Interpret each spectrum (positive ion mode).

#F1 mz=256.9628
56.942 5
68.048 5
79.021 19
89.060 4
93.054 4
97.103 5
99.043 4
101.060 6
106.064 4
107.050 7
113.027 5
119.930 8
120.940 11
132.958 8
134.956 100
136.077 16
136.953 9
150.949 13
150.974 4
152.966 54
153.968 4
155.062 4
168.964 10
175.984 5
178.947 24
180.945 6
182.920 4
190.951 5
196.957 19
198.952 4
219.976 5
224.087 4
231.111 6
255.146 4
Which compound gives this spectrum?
Reads as inorganic or metal-containing ion. A better scan would help confirm this. (p = 0.76). RT 1.1 min.

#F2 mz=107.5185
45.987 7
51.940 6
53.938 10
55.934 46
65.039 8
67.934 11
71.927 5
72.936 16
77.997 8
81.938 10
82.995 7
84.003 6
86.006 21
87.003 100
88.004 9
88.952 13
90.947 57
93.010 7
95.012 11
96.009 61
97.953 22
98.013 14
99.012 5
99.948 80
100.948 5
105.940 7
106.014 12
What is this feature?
No formula scored well. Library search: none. RT 0.2 min.

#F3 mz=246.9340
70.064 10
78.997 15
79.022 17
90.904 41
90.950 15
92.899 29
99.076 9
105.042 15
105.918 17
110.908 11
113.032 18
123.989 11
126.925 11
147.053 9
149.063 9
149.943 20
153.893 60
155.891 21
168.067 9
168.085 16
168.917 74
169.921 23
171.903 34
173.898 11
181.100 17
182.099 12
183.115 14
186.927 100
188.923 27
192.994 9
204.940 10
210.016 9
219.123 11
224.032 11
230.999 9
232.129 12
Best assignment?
No formula scored well. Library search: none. RT 1.0 min.

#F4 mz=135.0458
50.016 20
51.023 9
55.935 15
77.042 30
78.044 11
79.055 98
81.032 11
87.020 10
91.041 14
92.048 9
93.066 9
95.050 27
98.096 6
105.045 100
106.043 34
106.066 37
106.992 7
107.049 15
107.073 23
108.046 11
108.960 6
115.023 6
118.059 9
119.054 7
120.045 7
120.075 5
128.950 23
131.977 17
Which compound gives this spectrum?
Tentative composition C8H7O2+. Much of the strong signal is not assigned to this ion. RT 1.5 min.

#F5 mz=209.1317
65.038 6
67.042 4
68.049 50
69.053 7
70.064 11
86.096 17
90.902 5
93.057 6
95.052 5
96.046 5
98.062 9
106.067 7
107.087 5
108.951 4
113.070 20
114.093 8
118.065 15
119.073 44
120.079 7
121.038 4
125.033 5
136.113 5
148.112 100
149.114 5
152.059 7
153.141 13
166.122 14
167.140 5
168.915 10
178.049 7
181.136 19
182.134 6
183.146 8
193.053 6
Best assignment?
Tentative composition C11H17N2O2+. A better scan would help confirm this. (p = 0.81). RT 1.6 min.
Assigned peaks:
  65.038: C5H5+
  68.049: C4H6N+
  70.064: C4H8N+
  86.096: C5H12N+
  113.070: C5H9N2O+
  118.065: C8H8N+
  119.073: C8H9N+•
  121.038: C6H5N2O+
  125.033: C5H5N2O2+
  136.113: C9H14N+
  148.112: C10H14N+
  166.122: C10H16NO+

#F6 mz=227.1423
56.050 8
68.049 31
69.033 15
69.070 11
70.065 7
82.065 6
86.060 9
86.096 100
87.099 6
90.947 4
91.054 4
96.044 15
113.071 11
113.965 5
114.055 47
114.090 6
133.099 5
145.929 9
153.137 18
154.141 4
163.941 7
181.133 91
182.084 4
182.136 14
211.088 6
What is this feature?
C11H19N2O3+; most likely C11H18N2O3 as [M+H]+. No structure assigned. Class: Carboxylic acids and derivatives. (p = 0.88). RT 1.7 min.
Chance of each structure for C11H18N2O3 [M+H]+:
  CC(C)CC1NC(=O)C2C(O)CCN2C1=O, p=6%
  CCC(C)C1NC(=O)C2C(O)CCN2C1=O, p=6%
  CC(C)CC1N=C(O)C2CCC(O)N2C1=O, p=5%
  Staphyloamide A, CCC(C)C1NC(=O)C2(O)CCCN2C1=O, p=4%
  something else, p=79%
Assigned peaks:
  56.050: C3H6N+
  68.049: C4H6N+
  69.033: C4H5O+
  69.070: C5H9+
  70.065: C4H8N+
  82.065: C5H8N+
  86.060: C4H8NO+
  86.096: C5H12N+
  91.054: C7H7+
  96.044: C5H6NO+
  113.071: C5H9N2O+
  114.055: C5H8NO2+
  181.133: C10H17N2O+

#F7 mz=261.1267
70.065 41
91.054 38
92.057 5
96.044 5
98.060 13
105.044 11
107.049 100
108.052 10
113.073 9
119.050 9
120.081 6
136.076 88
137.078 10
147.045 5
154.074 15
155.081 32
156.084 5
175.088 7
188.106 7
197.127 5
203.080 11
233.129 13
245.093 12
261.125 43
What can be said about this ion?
Likely cyclo(tyrosyl-prolyl), O=C1NC(Cc2ccc(O)cc2)C(=O)N2CCCC12 or a close isomer (C14H16N2O3, [M+H]+). Class: Carboxylic acids and derivatives. (p = 0.87). RT 1.3 min.
Chance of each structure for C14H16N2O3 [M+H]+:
  cyclo(tyrosyl-prolyl), O=C1NC(Cc2ccc(O)cc2)C(=O)N2CCCC12, p=87%
  something else, p=13%
Assigned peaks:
  70.065: C4H8N+
  91.054: C7H7+
  96.044: C5H6NO+
  98.060: C5H8NO+
  105.044: C6H5N2+
  107.049: C7H7O+
  119.050: C8H7O+
  120.081: C8H10N+
  136.076: C8H10NO+
  147.045: C9H7O2+
  155.081: C7H11N2O2+
  188.106: C12H14NO+
  203.080: C11H11N2O2+
  233.129: C13H17N2O2+
  245.093: C13H13N2O3+
  261.125: C14H17N2O3+ (precursor)

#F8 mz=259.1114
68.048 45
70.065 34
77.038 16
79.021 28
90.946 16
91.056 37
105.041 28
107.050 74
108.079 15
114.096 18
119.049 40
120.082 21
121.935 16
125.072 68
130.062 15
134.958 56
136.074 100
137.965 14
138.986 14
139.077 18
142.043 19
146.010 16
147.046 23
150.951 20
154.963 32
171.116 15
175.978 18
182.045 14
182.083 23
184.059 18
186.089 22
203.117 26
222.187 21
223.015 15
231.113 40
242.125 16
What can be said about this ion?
Tentative composition C14H15N2O3+. A better scan would help confirm this. RT 1.2 min.

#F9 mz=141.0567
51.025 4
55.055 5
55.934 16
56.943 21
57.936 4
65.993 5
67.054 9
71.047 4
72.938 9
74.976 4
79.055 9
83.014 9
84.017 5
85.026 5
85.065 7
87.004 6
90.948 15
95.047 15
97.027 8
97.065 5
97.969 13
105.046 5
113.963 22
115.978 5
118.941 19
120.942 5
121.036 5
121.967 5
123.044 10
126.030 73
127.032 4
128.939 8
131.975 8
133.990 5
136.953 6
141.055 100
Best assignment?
Tentatively Ethyl maltol, CCc1occc(=O)c1O (C7H8O3, [M+H]+). RT 1.7 min.

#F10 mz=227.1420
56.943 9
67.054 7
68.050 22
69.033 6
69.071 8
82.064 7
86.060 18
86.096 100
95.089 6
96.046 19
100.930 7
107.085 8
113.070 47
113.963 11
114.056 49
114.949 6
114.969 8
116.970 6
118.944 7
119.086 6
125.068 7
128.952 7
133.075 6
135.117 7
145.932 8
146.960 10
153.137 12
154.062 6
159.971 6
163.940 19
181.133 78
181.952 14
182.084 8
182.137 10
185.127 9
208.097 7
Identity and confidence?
C11H19N2O3+; most likely C11H18N2O3 as [M+H]+. No structure assigned. A better scan would help confirm this. (p = 0.75). RT 1.6 min.
Assigned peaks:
  67.054: C5H7+
  68.050: C4H6N+
  69.033: C4H5O+
  69.071: C5H9+
  82.064: C5H8N+
  86.060: C4H8NO+
  86.096: C5H12N+
  107.085: C8H11+
  113.070: C5H9N2O+
  119.086: C9H11+
  133.075: C8H9N2+
  135.117: C10H15+
  181.133: C10H17N2O+
  185.127: C9H17N2O2+

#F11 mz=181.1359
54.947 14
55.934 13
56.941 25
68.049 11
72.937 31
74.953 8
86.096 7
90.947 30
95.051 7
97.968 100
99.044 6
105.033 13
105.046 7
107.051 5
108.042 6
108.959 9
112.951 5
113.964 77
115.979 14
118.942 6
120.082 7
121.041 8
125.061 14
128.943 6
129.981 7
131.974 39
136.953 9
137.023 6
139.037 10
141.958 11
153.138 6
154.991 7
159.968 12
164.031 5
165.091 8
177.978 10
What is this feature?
Tentative composition C10H17N2O+. A better scan would help confirm this. Much of the strong signal is not assigned to this ion. RT 1.6 min.

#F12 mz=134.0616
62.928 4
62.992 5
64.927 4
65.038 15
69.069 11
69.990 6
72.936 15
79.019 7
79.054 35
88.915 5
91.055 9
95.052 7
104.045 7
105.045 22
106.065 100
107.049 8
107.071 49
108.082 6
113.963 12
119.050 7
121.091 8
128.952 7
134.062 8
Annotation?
C8H8NO+; most likely C8H7NO as [M+H]+. No structure assigned. (p = 0.89). RT 1.3 min.
Assigned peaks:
  65.038: C5H5+
  79.019: C5H3O+
  79.054: C6H7+
  91.055: C7H7+
  106.065: C7H8N+
  107.049: C7H7O+

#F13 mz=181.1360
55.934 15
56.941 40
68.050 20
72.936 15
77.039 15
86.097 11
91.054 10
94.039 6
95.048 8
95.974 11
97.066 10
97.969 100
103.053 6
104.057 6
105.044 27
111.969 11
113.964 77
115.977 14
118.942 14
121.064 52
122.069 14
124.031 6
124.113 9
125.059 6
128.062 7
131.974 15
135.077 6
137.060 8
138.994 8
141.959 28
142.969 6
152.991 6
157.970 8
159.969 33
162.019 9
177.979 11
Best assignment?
C10H17N2O+; most likely C10H16N2O as [M+H]+. No structure assigned. Much of the strong signal is not assigned to this ion. RT 1.7 min.

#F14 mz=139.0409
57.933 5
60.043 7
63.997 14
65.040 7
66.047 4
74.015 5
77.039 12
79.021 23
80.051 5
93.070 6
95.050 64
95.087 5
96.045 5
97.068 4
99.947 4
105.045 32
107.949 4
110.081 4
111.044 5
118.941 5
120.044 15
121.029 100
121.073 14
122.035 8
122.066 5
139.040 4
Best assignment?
C7H7O3+; most likely C7H6O3 as [M+H]+. No structure assigned. Class: Benzene and substituted derivatives. (p = 0.90). RT 1.5 min.
Chance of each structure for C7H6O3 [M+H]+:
  4-Hydroxybenzoic acid, O=C(O)c1ccc(O)cc1, p=7%
  Salicylic acid, O=C(O)c1ccccc1O, p=4%
  something else, p=89%
Assigned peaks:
  77.039: C6H5+
  95.050: C6H7O+
  111.044: C6H7O2+
  121.029: C7H5O2+
  139.040: C7H7O3+ (precursor)

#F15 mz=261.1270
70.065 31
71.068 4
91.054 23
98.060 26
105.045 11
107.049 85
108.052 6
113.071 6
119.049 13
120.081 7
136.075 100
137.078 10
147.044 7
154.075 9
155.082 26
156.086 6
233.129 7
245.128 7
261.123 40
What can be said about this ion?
Likely cyclo(tyrosyl-prolyl), O=C1NC(Cc2ccc(O)cc2)C(=O)N2CCCC12 or a close isomer (C14H16N2O3, [M+H]+). Class: Carboxylic acids and derivatives. (p = 0.87). RT 1.6 min.
Chance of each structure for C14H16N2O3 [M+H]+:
  cyclo(tyrosyl-prolyl), O=C1NC(Cc2ccc(O)cc2)C(=O)N2CCCC12, p=87%
  something else, p=13%
Assigned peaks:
  70.065: C4H8N+
  91.054: C7H7+
  98.060: C5H8NO+
  105.045: C6H5N2+
  107.049: C7H7O+
  113.071: C5H9N2O+
  119.049: C8H7O+
  120.081: C8H10N+
  136.075: C8H10NO+
  147.044: C9H7O2+
  155.082: C7H11N2O2+
  233.129: C13H17N2O2+
  261.123: C14H17N2O3+ (precursor)

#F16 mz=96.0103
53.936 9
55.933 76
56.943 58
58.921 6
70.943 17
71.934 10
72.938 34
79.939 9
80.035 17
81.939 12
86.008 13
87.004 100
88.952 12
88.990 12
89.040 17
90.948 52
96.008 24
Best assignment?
Reads as inorganic or metal-containing ion. (p = 0.80). RT 0.1 min.

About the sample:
Organism or sample type: Stachybotrys
Mass spectrometer: Xevo G2 Q-Tof
Treatment: SAHA (HDAC inhibitor)
Dataset: Stachybotrys at
